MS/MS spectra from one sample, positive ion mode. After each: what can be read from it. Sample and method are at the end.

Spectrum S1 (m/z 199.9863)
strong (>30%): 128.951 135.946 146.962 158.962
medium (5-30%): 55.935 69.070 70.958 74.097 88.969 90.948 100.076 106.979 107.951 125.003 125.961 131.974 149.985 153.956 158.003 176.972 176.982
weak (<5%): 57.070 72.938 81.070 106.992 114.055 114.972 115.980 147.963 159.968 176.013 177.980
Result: Reads as inorganic or metal-containing ion. (p = 0.80). It comes off at 2.8 min.

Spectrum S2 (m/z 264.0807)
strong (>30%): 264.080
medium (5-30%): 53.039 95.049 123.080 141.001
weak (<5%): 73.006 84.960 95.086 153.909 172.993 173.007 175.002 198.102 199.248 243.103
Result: [M+H]+ of C12H13N3O2S, probably N-(4,6-dimethylpyrimidin-2-yl)benzenesulfonamide, Cc1cc(C)nc(NS(=O)(=O)c2ccccc2)n1. Class: Benzene and substituted derivatives. (p = 0.73). It comes off at 2.8 min.
Annotated peaks: m/z 264.080 C12H14N3O2S+ precursor; m/z 198.102 C12H12N3+ loss of H2O2S; m/z 141.001 C6H5O2S+ (piece *S(=O)(=O)c1ccccc1); m/z 123.080 C8H11O+; m/z 95.086 C7H11+; m/z 95.049 C6H7O+; m/z 53.039 C4H5+
Chance of each structure for C12H13N3O2S [M+H]+: N-(4,6-dimethylpyrimidin-2-yl)benzenesulfonamide, Cc1cc(C)nc(NS(=O)(=O)c2ccccc2)n1 0.73; not listed 0.27

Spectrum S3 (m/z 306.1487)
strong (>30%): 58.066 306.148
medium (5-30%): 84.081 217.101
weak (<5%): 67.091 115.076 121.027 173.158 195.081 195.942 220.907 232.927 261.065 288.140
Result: Tentative composition C20H20NO2+. (p = 0.57). It comes off at 2.8 min.
Annotated peaks: m/z 306.148 C20H20NO2+ precursor; m/z 288.140 C20H18NO+ loss of H2O; m/z 217.101 C17H13+ loss of C3H7NO2; m/z 195.081 C14H11O+; m/z 84.081 C5H10N+; m/z 58.066 C3H8N+

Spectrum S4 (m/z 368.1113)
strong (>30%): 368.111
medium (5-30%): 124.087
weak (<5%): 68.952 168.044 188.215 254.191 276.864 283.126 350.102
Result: Ranked ion formulas (unconfirmed): C12H22N3O8S+ (60% of fragment height). Precursor loses H2O to 350.102. It comes off at 2.8 min.

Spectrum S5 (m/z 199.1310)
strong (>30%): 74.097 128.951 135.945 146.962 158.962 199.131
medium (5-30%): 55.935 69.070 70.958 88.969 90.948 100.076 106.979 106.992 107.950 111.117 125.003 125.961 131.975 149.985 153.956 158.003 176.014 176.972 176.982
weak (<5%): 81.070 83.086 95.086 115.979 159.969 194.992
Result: Tentative composition C9H20NaO3+. Another ion of the same compound would help confirm this. Some main peaks are unassigned, so the spectrum may be mixed. It comes off at 2.9 min.

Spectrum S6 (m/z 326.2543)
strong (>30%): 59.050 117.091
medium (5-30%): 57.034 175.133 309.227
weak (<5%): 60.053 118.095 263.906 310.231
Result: [M+NH4]+ of C15H32O6, probably PPG (5), CC(O)COC(C)COC(C)COC(C)COC(C)CO. (p = 0.71). It comes off at 2.9 min.
Annotated peaks: m/z 309.227 C15H33O6+ loss of NH3; m/z 175.133 C9H19O3+; m/z 117.091 C6H13O2+; m/z 59.050 C3H7O+; m/z 57.034 C3H5O+
Chance of each structure for C15H32O6 [M+NH4]+: PPG (5), CC(O)COC(C)COC(C)COC(C)COC(C)CO 0.71; OCCCOCCCOCCCOCCCOCCCO 0.09; CC(O)COCC(C)OC(C)COCC(C)OC(C)CO 0.03; not listed 0.17

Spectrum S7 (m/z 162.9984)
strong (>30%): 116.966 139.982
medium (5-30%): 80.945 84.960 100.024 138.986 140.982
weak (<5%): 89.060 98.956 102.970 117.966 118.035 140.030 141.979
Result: Reads as inorganic or metal-containing ion. (p = 0.80). It comes off at 2.9 min.

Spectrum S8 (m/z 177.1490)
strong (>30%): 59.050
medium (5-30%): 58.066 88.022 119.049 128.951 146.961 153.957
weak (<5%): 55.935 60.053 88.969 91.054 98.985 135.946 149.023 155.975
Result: Tentative composition C9H21O3+. Class: Organooxygen compounds. (p = 0.85). It comes off at 2.9 min.
Annotated peaks: m/z 59.050 C3H7O+

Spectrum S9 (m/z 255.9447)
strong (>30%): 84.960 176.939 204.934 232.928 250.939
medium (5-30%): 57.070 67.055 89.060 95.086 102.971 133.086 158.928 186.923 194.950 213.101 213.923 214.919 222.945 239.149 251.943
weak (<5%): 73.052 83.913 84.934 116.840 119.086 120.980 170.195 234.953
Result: Reads as inorganic or metal-containing ion. (p = 0.80). It comes off at 2.9 min.

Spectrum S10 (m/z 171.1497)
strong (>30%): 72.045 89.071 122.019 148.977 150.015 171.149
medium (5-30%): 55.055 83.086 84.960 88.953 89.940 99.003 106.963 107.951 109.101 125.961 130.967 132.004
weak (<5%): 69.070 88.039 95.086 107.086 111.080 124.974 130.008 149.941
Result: Tentative composition C9H19N2O+. This scan alone may not settle the call. Some main peaks are unassigned, so the spectrum may be mixed. It comes off at 2.9 min.

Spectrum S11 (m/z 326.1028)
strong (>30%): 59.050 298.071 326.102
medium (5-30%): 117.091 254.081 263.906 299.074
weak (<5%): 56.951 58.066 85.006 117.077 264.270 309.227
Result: Likely formula C18H15NO5 ([M+H]+, ion C18H16NO5+). (p = 0.78). It comes off at 2.9 min.
Annotated peaks: m/z 326.102 C18H16NO5+ precursor; m/z 298.071 C16H12NO5+ loss of C2H4; m/z 254.081 C15H12NO3+ loss of C3H4O2; m/z 59.050 C3H7O+; m/z 58.066 C3H8N+

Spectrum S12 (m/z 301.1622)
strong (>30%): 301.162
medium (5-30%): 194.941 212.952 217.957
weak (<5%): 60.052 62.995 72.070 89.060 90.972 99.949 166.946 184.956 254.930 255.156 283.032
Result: Ion formula C13H26NaO6+; adduct and structure open. Another ion of the same compound would help confirm this. It comes off at 2.9 min.

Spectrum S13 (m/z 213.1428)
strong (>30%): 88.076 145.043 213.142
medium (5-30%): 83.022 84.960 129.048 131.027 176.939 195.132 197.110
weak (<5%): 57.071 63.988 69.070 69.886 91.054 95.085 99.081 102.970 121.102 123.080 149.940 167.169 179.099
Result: Precursor loses H2O to 195.132. Low-mass fragments fit 121.102 C9H13+, 95.085 C7H11+, 69.070 C5H9+, 57.071 C4H9+. It comes off at 2.9 min.

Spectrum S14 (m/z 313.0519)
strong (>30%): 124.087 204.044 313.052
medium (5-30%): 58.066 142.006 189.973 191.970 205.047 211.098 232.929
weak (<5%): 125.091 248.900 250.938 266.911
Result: Tentatively Cc1cc(C)nc(NS(=O)(=O)c2ccc(N)c(Cl)c2)n1 (C12H13ClN4O2S, [M+H]+). Class: Benzene and substituted derivatives. (p = 0.52). It comes off at 3.0 min.
Annotated peaks: m/z 313.052 C12H14ClN4O2S+ precursor; m/z 211.098 C12H11N4+; m/z 204.044 C11H9ClN2+•; m/z 189.973 C6H5ClNO2S+; m/z 142.006 C6H5ClNO+; m/z 124.087 C6H10N3+; m/z 58.066 C3H8N+
Chance of each structure for C12H13ClN4O2S [M+H]+: Cc1cc(C)nc(NS(=O)(=O)c2ccc(N)c(Cl)c2)n1 0.52; Cc1cc(C)nc(NS(=O)(=O)c2ccc(N)cc2Cl)n1 0.16; Cc1cc(C)nc(NS(=O)(=O)c2ccc(NCl)cc2)n1 0.04; not listed 0.28

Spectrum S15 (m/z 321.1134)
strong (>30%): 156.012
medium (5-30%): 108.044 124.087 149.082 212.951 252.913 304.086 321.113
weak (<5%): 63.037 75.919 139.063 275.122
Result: Likely formula C13H16N6O2S ([M+H]+, ion C13H17N6O2S+). Class: Benzene and substituted derivatives. (p = 0.90). It comes off at 3.0 min.
Annotated peaks: m/z 321.113 C13H17N6O2S+ precursor; m/z 304.086 C13H14N5O2S+ loss of NH3; m/z 156.012 C6H6NO2S+; m/z 149.082 C7H9N4+; m/z 124.087 C6H10N3+; m/z 108.044 C6H6NO+
Chance of each structure for C13H16N6O2S [M+H]+: Cc1cc(C)nc(NC(N)=NS(=O)(=O)c2ccc(N)cc2)n1 (in silico) 0.23; not listed 0.77

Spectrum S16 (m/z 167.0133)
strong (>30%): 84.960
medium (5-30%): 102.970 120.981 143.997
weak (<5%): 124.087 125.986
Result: Reads as inorganic or metal-containing ion. (p = 0.80). It comes off at 3.0 min.

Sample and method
Instrument: Q Exactive
Preparation in this study: C18 reversed-phase UHPLC, Thermo Q Exactive, positive mode LC-MS/MS.
Study design: Metabolic profiling of a molecule named 94NPD1 related to kulomo, from the sea hare-like mollusc Philinopsis speciosa. The run set holds one sample together with blanks and a standard mix.
Material: standard mix
Method: C18 RP UHPLC, positive LC-MS/MS, Q Exactive
Run type: standard
Title: Kulomo-related molecule 94NPD1
